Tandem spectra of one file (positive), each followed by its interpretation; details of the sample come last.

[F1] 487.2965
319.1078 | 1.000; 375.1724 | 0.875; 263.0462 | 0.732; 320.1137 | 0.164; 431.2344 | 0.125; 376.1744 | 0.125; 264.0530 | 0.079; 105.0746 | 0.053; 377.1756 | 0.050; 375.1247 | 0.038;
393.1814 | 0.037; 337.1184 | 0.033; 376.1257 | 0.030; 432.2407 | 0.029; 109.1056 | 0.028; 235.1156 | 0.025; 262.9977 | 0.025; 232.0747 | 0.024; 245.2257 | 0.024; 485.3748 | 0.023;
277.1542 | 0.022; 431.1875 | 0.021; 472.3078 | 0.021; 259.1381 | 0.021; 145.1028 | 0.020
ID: Ion formula C29H44O4P+; adduct and structure open. This scan alone may not settle the call. Retention time: 406 s.

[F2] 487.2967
375.1725 | 1.000 (C21H28O4P+); 319.1092 | 0.970 (C17H20O4P+); 263.0481 | 0.743 (C13H12O4P+); 376.1733 | 0.152; 320.1078 | 0.130; 264.0526 | 0.097; 431.2373 | 0.085 (C25H36O4P+); 393.2013 | 0.049; 159.1010 | 0.044; 147.1191 | 0.043;
145.1019 | 0.043 (C11H13+); 321.1246 | 0.037; 375.0830 | 0.034; 159.1273 | 0.030; 405.3205 | 0.029; 167.1072 | 0.027; 105.0356 | 0.026; 135.1160 | 0.026; 138.1021 | 0.026; 175.1195 | 0.024;
254.0576 | 0.024; 109.0680 | 0.023; 173.1257 | 0.023; 265.1068 | 0.023; 377.1780 | 0.023; 153.1166 | 0.023; 429.2776 | 0.023; 225.1630 | 0.022
ID: Tentatively CC(C)(C)c1cc2c(c(C(C)(C)C)c1)OP(=O)(O)Oc1c(cc(C(C)(C)C)cc1C(C)(C)C)C2 (C29H43O4P, [M+H]+). Class: Organic phosphoric acids and derivatives. Estimated probability 0.51. Retention time: 408 s.
Candidates for C29H43O4P [M+H]+, with the chance of each: CC(C)(C)c1cc2c(c(C(C)(C)C)c1)OP(=O)(O)Oc1c(cc(C(C)(C)C)cc1C(C)(C)C)C2: 0.51 | CC(C)(C)c1ccc2c(C(C)(C)C)c1Cc1c(C(C)(C)C)ccc(c1C(C)(C)C)OP(=O)(O)O2: 0.04 | COP1(=O)Oc2c(cc(C(C)(C)C)cc2C(C)(C)C)-c2cc(C(C)(C)C)cc(C(C)(C)C)c2O1: 0.04 | CC(C)(C)c1cc2c(c(C(C)(C)C)c1)Cc1c(cc(C(C)(C)C)cc1C(C)(C)C)OP(=O)(O)O2: 0.04 | other: 0.37

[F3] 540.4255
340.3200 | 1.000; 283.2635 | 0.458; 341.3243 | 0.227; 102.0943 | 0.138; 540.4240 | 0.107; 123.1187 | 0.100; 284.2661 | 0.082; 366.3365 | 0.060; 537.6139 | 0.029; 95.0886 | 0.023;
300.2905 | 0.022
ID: Best ion formula, uncertain: C31H58NO6+. This scan alone may not settle the call. Retention time: 411 s.

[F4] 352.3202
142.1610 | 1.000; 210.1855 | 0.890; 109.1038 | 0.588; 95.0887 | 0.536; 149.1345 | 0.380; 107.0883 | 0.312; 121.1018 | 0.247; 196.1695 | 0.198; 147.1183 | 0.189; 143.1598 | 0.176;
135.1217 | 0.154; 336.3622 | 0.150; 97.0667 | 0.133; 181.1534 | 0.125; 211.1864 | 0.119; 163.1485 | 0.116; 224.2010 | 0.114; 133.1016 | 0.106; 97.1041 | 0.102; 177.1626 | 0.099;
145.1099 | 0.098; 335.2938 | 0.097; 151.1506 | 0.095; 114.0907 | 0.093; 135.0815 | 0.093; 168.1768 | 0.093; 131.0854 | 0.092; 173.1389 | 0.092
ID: Small ions: 163.1485 C12H19+, 147.1183 C11H15+, 135.0815 C9H11O+, 133.1016 C10H13+, 121.1018 C9H13+. Retention time: 419 s.

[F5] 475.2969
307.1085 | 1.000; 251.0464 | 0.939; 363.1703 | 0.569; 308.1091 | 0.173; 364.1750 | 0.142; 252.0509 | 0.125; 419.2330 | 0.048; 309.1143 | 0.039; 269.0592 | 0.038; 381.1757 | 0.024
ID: Best ion formula, uncertain: C28H44O4P+. The call may need more than this one scan. Retention time: 419 s.

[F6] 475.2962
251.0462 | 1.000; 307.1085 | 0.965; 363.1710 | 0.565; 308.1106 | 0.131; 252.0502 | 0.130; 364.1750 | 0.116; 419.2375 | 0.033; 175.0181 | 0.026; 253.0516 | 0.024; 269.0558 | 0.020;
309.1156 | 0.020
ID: Best ion formula, uncertain: C28H44O4P+. The call may need more than this one scan. Retention time: 420 s.

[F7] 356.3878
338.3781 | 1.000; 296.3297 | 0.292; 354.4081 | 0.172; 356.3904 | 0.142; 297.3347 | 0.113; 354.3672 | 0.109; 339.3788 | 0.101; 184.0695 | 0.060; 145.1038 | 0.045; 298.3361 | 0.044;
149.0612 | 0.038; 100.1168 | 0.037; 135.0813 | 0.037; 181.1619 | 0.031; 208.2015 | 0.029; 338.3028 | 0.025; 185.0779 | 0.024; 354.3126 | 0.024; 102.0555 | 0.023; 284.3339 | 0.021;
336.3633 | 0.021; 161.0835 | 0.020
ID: Precursor loses H2O to 338.3781. Candidate ion formulas, none certain: C23H50NO+, score 0.72. The first would be C23H49NO as [M+H]+. Retention time: 432 s.

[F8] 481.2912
481.2924 | 1.000 (C28H42NaO5+ (precursor)); 355.2253 | 0.756 (C21H32NaO3+); 356.2281 | 0.152; 373.2336 | 0.033; 374.2348 | 0.021; 119.0883 | 0.016
ID: C28H42NaO5+; most likely C28H42O5 as [M+Na]+. No structure assigned. Class: Prenol lipids. This scan alone may not settle the call. Estimated probability 0.78. Retention time: 438 s.
Candidates for C28H42O5 [M+Na]+, with the chance of each: Chaxine B, CC(C)C(C)C=CC(C)C1CCC2C(=CC(=O)OC3(C)CCC(O)CC3=O)C(=O)CCC21C: 0.29 | CC(C)C(C)C=CC(C)C1CCC2C(=CC(=O)OC3CCC(C)(O)C(=O)C3)C(=O)CCC21C: 0.04 | other: 0.67

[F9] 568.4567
368.3525 | 1.000 (C23H46NO2+); 311.2982 | 0.294 (C20H39O2+); 369.3541 | 0.276; 565.6420 | 0.239; 568.4564 | 0.197 (C33H62NO6+ (precursor)); 566.6519 | 0.130; 370.3567 | 0.112; 282.2782 | 0.107; 300.2898 | 0.091 (C18H38NO2+); 102.0919 | 0.080 (C5H12NO+);
123.1211 | 0.078; 312.2968 | 0.078; 394.3604 | 0.077; 176.0293 | 0.074; 566.5798 | 0.074; 207.1038 | 0.073 (C12H15O3+); 266.1441 | 0.065; 255.0960 | 0.064; 107.0872 | 0.063; 150.0681 | 0.058;
298.2702 | 0.058; 95.0925 | 0.057; 169.1285 | 0.056; 131.0830 | 0.055; 135.0822 | 0.055 (C9H11O+); 133.0642 | 0.054; 340.3279 | 0.054; 482.3742 | 0.053
ID: Best ion formula, uncertain: C33H62NO6+. Estimated probability 0.56. Retention time: 448 s.

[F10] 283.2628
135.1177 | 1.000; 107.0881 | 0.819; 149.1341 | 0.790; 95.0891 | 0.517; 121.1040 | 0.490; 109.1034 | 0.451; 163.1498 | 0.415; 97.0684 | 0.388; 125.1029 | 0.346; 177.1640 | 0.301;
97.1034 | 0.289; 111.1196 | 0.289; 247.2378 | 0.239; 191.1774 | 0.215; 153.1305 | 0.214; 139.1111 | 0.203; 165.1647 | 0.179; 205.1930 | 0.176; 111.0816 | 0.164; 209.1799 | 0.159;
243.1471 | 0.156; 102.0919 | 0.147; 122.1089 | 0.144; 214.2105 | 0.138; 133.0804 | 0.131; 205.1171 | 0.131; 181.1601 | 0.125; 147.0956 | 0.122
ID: Likely the lipid FA 18:1 (C18H34O2, [M+H]+). Much of the strong signal is not assigned to this ion. Retention time: 466 s.

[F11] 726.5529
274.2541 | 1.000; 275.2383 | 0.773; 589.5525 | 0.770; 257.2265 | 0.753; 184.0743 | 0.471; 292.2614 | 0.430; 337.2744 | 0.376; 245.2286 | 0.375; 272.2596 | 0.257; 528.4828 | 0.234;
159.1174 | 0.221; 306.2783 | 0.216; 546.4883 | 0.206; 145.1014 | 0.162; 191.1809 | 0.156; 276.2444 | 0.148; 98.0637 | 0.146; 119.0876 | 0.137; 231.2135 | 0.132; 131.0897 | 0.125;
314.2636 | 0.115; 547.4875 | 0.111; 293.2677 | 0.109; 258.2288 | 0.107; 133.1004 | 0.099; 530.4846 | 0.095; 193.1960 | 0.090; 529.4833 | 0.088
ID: Small ions: 159.1174 C12H15+, 145.1014 C11H13+. Retention time: 475 s.

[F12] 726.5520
274.2525 | 1.000; 589.5544 | 0.931; 275.2334 | 0.765; 257.2261 | 0.597 (C19H29+); 337.2741 | 0.503 (C21H37O3+); 245.2281 | 0.322 (C18H29+); 145.1039 | 0.315; 292.2641 | 0.297 (C19H34NO+); 159.1190 | 0.256; 306.2762 | 0.245;
528.4761 | 0.219; 95.0878 | 0.218; 184.0728 | 0.208 (C9H12O4+•); 107.0871 | 0.190 (C8H11+); 193.1955 | 0.177 (C14H25+); 191.1823 | 0.177; 133.1018 | 0.162 (C10H13+); 547.4918 | 0.147 (C39H63O+); 314.2734 | 0.138; 290.2491 | 0.137 (C19H32NO+);
123.1204 | 0.136; 546.4957 | 0.135; 149.1352 | 0.128; 105.0727 | 0.122; 231.2089 | 0.113; 276.2408 | 0.109; 272.2539 | 0.107; 273.2237 | 0.106 (C19H29O+)
ID: Likely the lipid HexCer 35:3;O3 (C41H75NO9, [M+H]+). Estimated probability 0.78. Retention time: 480 s.

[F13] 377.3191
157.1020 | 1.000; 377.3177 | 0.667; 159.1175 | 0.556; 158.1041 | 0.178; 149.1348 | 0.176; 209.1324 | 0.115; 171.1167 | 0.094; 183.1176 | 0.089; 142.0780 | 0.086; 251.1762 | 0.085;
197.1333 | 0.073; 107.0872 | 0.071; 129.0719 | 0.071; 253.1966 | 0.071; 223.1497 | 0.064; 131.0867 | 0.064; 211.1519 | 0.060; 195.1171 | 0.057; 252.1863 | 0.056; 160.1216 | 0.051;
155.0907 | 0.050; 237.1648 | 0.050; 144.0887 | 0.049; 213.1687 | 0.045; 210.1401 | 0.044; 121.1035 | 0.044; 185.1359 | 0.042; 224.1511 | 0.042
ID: Candidate ion formulas, none certain: C28H41+, score 0.61. Under C28H41+: main product ions: 253.1966 C19H25+, 237.1648 C18H21+, 223.1497 C17H19+, 209.1324 C16H17+, 197.1333 C15H17+, 195.1171 C15H15+, 183.1176 C14H15+, 171.1167 C13H15+, 159.1175 C12H15+, 157.1020 C12H13+, 131.0867 C10H11+, 107.0872 C8H11+. Retention time: 488 s.

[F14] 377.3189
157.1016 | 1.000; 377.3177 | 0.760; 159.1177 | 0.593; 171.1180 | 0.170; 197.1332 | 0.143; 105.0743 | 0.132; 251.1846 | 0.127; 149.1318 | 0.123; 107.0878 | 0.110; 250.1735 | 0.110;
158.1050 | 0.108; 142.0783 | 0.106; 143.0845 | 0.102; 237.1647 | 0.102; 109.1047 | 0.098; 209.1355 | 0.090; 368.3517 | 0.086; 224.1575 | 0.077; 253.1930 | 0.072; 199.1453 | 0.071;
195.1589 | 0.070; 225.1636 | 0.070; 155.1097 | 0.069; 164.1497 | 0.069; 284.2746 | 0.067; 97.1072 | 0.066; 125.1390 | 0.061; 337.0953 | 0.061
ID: Small ions: 171.1180 C13H15+, 159.1177 C12H15+, 157.1016 C12H13+. Candidate ion formulas, none certain: C28H41+, score 0.49. Retention time: 489 s.

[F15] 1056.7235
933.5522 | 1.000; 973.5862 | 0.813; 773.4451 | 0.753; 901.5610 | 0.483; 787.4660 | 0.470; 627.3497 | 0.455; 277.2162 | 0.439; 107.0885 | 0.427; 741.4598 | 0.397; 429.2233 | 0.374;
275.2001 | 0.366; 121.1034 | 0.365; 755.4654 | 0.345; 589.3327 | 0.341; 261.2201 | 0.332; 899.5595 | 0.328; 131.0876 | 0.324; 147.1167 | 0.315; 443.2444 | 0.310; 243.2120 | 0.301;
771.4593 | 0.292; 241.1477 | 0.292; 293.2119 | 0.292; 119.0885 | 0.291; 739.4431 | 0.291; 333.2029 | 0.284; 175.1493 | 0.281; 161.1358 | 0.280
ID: Unknown. Retention time: 492 s.

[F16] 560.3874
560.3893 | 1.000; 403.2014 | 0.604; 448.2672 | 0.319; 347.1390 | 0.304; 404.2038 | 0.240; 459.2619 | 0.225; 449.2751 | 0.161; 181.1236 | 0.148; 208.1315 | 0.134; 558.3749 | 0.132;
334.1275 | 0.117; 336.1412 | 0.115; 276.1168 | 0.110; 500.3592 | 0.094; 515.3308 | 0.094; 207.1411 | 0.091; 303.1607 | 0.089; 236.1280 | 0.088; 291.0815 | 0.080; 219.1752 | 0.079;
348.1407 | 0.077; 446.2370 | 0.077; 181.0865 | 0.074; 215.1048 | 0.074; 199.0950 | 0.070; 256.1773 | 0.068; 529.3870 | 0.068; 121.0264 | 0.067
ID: Precursor loses C2H7N to 515.3308. Retention time: 496 s.

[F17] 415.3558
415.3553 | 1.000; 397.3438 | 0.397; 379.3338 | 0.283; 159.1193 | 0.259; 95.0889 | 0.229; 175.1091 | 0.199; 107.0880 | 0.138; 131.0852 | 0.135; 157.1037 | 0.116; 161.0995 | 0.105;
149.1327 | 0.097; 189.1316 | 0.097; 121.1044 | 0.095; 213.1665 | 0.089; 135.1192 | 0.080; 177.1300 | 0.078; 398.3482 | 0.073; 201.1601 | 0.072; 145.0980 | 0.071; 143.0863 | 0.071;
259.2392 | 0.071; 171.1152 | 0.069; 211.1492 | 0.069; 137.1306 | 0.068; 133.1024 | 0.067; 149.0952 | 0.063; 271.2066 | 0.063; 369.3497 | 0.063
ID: Small ions: 149.1327 C11H17+, 143.0863 C11H11+, 133.1024 C10H13+. Retention time: 502 s.

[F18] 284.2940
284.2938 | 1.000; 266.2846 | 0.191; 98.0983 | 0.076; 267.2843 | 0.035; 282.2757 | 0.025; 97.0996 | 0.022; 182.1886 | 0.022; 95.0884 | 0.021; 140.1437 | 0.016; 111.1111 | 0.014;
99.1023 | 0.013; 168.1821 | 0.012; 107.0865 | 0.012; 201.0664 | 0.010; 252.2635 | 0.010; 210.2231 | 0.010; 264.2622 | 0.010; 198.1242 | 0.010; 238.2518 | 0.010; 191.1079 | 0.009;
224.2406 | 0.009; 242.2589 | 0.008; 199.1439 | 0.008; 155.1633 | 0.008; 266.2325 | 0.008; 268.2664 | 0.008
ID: Precursor loses H2O to 266.2846. Small ions: 140.1437 C9H18N+. Retention time: 506 s.

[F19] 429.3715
147.1184 | 1.000 (C11H15+); 159.1187 | 0.905 (C12H15+); 157.1015 | 0.803 (C12H13+); 411.3609 | 0.791; 105.0729 | 0.773; 171.1181 | 0.745 (C13H15+); 135.1181 | 0.703 (C10H15+); 133.1035 | 0.691; 161.1334 | 0.681 (C12H17+); 107.0883 | 0.672;
145.1038 | 0.658; 211.1486 | 0.648 (C16H19+); 175.1115 | 0.645 (C12H15O+); 131.0884 | 0.643; 393.3524 | 0.604 (C29H45+); 95.0884 | 0.599; 119.0881 | 0.549; 183.1194 | 0.490; 253.1953 | 0.486; 109.1029 | 0.479;
121.1047 | 0.463; 173.1330 | 0.452 (C13H17+); 177.1293 | 0.446 (C12H17O+); 143.0864 | 0.440 (C11H11+); 199.1484 | 0.426 (C15H19+); 201.1639 | 0.392 (C15H21+); 429.3724 | 0.364 (C29H49O2+ (precursor)); 149.1338 | 0.359 (C11H17+)
ID: Ion formula C29H49O2+; adduct and structure open. Class: Steroids and steroid derivatives. This scan alone may not settle the call. Estimated probability 0.98. Retention time: 513 s.

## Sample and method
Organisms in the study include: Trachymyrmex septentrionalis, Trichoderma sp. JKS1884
Mass spectrometer: maXis
Time: day 0
Extract: dichloromethane:methanol 2:1
Material: fungus garden
Treatment: PBS control
Title: Trachymyrmex septentrionalis fungus garden - time-course colonization with JKS1884
